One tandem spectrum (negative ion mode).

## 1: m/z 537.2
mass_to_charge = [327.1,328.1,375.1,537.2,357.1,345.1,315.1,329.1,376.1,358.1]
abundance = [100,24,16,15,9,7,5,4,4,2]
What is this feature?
Tentatively COc1cc(C(O)C2COC(c3ccc(OC4OC(CO)C(O)C(O)C4O)c(OC)c3)C2CO)ccc1O or a related isomer (C26H34O12, [M-H]-).
Possible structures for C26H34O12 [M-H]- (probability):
0.37 COc1cc(C(O)C2COC(c3ccc(OC4OC(CO)C(O)C(O)C4O)c(OC)c3)C2CO)ccc1O
0.04 COc1cc(C2OCC(C(O)c3ccc(OC4OC(CO)C(O)C(O)C4O)c(OC)c3)C2CO)ccc1O
0.59 something else
